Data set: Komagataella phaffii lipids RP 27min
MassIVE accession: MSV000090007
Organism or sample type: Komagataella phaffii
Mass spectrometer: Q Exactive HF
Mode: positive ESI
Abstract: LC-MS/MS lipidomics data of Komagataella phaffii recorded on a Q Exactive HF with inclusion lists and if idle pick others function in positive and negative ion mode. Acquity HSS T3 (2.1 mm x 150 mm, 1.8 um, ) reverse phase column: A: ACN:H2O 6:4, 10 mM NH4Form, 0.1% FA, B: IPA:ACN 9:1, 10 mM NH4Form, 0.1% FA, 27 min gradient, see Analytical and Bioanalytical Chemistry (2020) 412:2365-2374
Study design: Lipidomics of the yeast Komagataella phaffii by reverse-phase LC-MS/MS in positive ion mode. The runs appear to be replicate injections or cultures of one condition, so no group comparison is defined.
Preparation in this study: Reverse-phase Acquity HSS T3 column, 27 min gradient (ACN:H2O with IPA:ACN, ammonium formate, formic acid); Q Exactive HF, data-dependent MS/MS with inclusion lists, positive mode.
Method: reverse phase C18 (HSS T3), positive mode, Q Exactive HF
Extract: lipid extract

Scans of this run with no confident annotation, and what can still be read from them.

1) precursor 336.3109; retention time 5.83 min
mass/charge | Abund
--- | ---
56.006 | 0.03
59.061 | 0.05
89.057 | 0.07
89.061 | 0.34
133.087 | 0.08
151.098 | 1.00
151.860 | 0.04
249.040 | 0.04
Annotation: [M+NH4]+ of C18H38O4; a weak lead is Triethylene Glycol Monododecyl Ether, CCCCCCCCCCCCOCCOCCOCCO or something close to it. A better scan would help confirm this. Estimated probability 0.61.
Possible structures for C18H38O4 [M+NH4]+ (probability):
  Triethylene Glycol Monododecyl Ether, CCCCCCCCCCCCOCCOCCOCCO, p=61%
  2-[2-(2-dodecan-2-yloxyethoxy)ethoxy]ethanol, CCCCCCCCCCC(C)OCCOCCOCCO, p=4%
  2-[2-(2-dodecan-3-yloxyethoxy)ethoxy]ethanol, CCCCCCCCCC(CC)OCCOCCOCCO, p=3%
  none of these, p=32%
Peaks:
  m/z 151.098 C6H15O4+ (loss of C12H27N)

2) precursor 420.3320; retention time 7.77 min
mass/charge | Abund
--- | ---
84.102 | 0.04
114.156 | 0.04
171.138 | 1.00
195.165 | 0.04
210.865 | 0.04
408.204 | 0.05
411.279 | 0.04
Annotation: Ion formula probably C22H46NO6+.

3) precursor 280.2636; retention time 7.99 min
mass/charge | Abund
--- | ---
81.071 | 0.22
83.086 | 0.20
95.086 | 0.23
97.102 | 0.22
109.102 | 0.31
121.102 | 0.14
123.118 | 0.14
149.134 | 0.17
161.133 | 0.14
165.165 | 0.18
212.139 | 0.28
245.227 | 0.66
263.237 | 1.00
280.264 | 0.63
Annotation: By mass alone: 165.165 C12H21+, 149.134 C11H17+, 123.118 C9H15+, 109.102 C8H13+, 97.102 C7H13+, 95.086 C7H11+, 83.086 C6H11+, 81.071 C6H9+. Formula: undetermined. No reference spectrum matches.

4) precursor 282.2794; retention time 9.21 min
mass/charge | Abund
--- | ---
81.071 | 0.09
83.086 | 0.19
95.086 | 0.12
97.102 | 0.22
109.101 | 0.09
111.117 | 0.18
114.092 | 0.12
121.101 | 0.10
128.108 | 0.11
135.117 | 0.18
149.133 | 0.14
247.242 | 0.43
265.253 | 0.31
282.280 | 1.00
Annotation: By mass alone: 128.108 C7H14NO+, 97.102 C7H13+, 95.086 C7H11+, 83.086 C6H11+, 81.071 C6H9+. Formula: undetermined. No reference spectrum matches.

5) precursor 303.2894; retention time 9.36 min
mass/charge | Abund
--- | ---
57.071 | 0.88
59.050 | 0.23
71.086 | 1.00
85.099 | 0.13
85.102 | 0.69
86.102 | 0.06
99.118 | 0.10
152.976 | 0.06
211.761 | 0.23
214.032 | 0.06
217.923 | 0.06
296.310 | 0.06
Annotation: Ion C18H39O3+, likely [M+H]+ of C18H38O3; structure open. Estimated probability 0.79.
Possible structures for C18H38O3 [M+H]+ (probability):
  1-(1-dodecoxypropan-2-yloxy)propan-2-ol, CCCCCCCCCCCCOCC(C)OCC(C)O, p=10%
  2-(2-dodecoxypropoxy)propan-1-ol, CCCCCCCCCCCCOC(C)COC(C)CO, p=4%
  2-(2-tetradecoxyethoxy)ethanol, CCCCCCCCCCCCCCOCCOCCO, p=3%
  none of these, p=83%
Peaks:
  m/z 99.118 C7H15+
  m/z 85.102 C6H13+
  m/z 71.086 C5H11+
  m/z 59.050 C3H7O+
  m/z 57.071 C4H9+

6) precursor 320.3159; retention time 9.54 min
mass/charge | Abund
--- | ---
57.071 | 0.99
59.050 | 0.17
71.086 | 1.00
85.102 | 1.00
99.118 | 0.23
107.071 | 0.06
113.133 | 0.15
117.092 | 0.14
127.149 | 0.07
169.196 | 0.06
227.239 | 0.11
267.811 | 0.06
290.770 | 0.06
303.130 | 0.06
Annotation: Ion C18H42NO3+, likely [M+NH4]+ of C18H38O3; structure open. Estimated probability 0.84.
Possible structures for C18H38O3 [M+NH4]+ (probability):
  1-(1-dodecoxypropan-2-yloxy)propan-2-ol, CCCCCCCCCCCCOCC(C)OCC(C)O, p=12%
  none of these, p=88%
Peaks:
  m/z 227.239 C15H31O+ (loss of C3H11NO2)
  m/z 169.196 C12H25+ (loss of C6H17NO3)
  m/z 127.149 C9H19+ (loss of C9H23NO3)
  m/z 117.092 C6H13O2+
  m/z 113.133 C8H17+
  m/z 107.071 C4H11O3+
  m/z 99.118 C7H15+
  m/z 85.102 C6H13+
  m/z 71.086 C5H11+
  m/z 59.050 C3H7O+
  m/z 57.071 C4H9+

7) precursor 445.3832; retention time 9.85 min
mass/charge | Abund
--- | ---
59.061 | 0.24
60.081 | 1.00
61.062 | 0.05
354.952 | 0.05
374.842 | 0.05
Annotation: By mass alone: 60.081 C3H10N+, 59.061 C2H7N2+. Formula: undetermined. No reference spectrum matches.

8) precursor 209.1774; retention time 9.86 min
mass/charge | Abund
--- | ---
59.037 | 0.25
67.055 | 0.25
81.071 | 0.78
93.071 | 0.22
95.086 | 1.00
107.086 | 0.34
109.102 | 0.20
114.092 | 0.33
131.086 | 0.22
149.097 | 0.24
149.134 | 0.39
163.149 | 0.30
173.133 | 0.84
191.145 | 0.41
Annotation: By mass alone: 163.149 C12H19+, 149.134 C11H17+. Formula: undetermined. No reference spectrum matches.
